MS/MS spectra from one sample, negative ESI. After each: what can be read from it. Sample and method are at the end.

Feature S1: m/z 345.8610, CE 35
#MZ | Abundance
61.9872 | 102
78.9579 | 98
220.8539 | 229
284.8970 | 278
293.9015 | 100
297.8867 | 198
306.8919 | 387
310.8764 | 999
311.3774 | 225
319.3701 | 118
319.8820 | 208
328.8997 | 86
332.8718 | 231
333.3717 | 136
Likely inorganic or metal-containing ion. Retention 13.9 min.

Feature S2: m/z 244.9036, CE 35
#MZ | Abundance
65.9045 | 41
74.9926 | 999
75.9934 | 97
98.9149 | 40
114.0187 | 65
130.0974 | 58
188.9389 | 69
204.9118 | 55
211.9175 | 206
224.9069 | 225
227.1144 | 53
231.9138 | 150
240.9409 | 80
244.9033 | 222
Likely inorganic or metal-containing ion. Retention 14.0 min.

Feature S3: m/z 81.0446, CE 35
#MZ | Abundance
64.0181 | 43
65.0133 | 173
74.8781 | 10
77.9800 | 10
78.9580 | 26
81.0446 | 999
Mass differences fit NH3 to 64.0181. By mass alone: 64.0181 C4H2N-. No confident formula. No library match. Retention 14.1 min.

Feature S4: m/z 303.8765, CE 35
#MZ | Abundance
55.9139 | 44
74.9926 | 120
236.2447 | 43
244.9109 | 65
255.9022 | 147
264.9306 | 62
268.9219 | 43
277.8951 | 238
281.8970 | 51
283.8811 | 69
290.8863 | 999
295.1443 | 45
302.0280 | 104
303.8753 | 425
Likely inorganic or metal-containing ion. Retention 14.2 min.

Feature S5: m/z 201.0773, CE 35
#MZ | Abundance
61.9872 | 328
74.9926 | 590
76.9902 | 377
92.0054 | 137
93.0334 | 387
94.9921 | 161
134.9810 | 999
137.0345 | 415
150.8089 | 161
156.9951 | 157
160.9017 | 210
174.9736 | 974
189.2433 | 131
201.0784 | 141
By mass alone: 93.0334 C6H5O-. No confident formula. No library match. Retention 14.2 min.

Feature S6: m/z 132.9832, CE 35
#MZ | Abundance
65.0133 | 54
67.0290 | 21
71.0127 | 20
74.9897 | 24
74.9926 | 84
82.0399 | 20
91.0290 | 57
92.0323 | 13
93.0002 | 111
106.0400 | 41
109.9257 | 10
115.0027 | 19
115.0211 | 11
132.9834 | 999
By mass alone: 71.0127 C3H3O2-. No confident formula. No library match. Retention 14.4 min.

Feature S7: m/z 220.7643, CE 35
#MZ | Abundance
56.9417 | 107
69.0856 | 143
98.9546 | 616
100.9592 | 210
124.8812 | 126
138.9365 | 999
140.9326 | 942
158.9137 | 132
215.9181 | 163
Likely inorganic or metal-containing ion. Retention 14.6 min.

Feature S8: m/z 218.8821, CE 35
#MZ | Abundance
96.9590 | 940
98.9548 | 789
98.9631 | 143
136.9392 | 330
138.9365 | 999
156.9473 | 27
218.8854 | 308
Likely inorganic or metal-containing ion. The spectrum may be mixed. Retention 14.7 min.

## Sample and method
MS platform: Q Exactive
Latitude and longitude as deposited: 48.15 N, 123.01 W
Time: 6 hours
Treatment: 13C7,15N-labelled homarine
Material: marine particulate matter on filter
Dose: 90 nM
Method: HILIC negative mode DDA
Setting: Puget Sound seawater, 8 m depth, summer
Title: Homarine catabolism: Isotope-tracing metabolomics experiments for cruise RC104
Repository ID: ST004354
